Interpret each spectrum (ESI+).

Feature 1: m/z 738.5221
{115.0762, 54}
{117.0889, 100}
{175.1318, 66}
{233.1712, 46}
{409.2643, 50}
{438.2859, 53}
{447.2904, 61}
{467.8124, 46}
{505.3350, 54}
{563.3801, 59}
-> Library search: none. No formula scored well. By mass alone: 115.0762 C6H11O2+. tR 625 s.

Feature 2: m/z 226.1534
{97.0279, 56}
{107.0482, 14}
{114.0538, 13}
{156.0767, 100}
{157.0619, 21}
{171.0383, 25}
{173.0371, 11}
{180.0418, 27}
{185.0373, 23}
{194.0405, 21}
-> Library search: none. No formula scored well. tR 271 s.

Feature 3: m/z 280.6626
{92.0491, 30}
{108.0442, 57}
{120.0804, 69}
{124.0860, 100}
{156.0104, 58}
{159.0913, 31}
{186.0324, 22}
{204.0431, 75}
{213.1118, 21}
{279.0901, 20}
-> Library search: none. No formula scored well. tR 233 s.

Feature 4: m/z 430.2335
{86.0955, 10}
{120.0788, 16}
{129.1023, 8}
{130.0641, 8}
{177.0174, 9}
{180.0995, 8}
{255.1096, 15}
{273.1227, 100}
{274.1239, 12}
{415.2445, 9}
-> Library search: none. Candidate ion formulas, none certain: C23H32N3O5+ (score 0.14, explains 76%). By mass alone: 86.0955 C5H12N+. tR 263 s.

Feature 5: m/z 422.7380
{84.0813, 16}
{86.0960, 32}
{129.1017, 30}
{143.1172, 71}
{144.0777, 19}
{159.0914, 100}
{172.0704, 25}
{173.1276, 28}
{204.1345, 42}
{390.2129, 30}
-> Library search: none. No formula scored well. By mass alone: 86.0960 C5H12N+, 84.0813 C5H10N+. tR 240 s.

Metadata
Organism or sample type: Rattus norvegicus
Instrument: impact
Preparation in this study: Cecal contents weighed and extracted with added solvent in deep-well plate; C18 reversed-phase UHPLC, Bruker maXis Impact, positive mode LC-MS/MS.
Study design: Untargeted LC-MS/MS metabolomics of rat cecal contents arranged in a 96-deep-well plate, with blank wells interleaved between samples.
Method: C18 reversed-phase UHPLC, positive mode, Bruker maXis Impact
Material: cecal content
MassIVE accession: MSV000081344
